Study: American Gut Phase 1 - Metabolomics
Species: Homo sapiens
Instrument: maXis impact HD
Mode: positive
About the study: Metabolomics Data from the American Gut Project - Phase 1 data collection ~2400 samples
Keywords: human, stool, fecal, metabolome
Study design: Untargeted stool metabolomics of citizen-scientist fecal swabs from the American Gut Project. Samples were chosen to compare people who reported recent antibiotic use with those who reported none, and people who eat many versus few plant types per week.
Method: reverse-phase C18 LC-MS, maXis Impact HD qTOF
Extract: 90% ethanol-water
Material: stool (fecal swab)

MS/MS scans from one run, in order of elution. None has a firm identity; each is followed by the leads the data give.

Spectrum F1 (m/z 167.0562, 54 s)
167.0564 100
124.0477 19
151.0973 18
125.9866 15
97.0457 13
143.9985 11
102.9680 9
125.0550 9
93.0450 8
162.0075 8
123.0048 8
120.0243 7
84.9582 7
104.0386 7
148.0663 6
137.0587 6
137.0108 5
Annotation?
The ion is C6H7N4O2+. A better scan would help confirm this.

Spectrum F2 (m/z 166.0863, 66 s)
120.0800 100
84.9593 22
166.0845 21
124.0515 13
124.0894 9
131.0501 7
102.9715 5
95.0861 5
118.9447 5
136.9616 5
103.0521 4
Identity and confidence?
Likely Phenylalanine, NC(Cc1ccccc1)C(=O)O (C9H11NO2, [M+H]+). (p = 0.81).
Peaks:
  95.0861 C7H11+ (C2HNO2 lost)
  120.0800 C8H10N+ phenylalanine immonium
  124.0515 C7H8O2+•
  166.0845 C9H12NO2+ precursor
Structure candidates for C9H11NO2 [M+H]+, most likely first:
  0.81 Phenylalanine, NC(Cc1ccccc1)C(=O)O
  0.19 none of these

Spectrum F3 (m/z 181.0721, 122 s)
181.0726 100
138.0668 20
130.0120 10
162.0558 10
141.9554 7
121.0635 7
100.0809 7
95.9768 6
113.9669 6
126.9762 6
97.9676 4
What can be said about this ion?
[M+H]+ of C7H8N4O2; best candidate, uncertain: Theobromine, Cn1cnc2c1c(=O)[nH]c(=O)n2C.

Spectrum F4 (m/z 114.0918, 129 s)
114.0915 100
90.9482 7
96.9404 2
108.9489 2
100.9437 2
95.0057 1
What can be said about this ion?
Ion formula probably C6H12NO+.

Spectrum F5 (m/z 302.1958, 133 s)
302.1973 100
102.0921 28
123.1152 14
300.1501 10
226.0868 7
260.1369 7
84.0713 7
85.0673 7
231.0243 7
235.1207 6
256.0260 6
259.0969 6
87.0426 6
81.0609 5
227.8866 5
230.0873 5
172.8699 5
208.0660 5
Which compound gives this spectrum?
The ion is C15H28NO5+. A better scan would help confirm this.

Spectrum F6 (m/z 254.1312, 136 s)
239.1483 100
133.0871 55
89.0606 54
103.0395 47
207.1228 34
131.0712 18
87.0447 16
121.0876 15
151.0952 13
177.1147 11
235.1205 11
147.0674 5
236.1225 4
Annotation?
No annotation.

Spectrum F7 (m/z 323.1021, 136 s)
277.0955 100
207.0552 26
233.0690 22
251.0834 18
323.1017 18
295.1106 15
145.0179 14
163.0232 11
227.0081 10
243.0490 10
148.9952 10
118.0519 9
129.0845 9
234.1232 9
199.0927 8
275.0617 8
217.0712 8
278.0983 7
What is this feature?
Ion formula probably C16H16N2NaO4+. A better scan would help confirm this. (p = 0.53).
Peaks:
  148.9952 C4H2N2NaO3+
  163.0232 C6H6NNaO3+•
  207.0552 C13H7N2O+
  233.0690 C13H10N2NaO+ (C3H6O3 lost)
  277.0955 C15H14N2NaO2+ (CH2O2 lost)
  323.1017 C16H16N2NaO4+ precursor
Structure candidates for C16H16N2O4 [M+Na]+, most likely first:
  0.12 Phenmedipham, COC(=O)Nc1cccc(OC(=O)Nc2cccc(C)c2)c1
  0.88 none of these

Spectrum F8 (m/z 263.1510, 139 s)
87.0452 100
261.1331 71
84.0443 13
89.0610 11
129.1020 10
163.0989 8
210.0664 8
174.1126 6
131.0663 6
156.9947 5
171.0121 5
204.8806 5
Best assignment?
Low-mass fragments fit 84.0443 C4H6NO+.
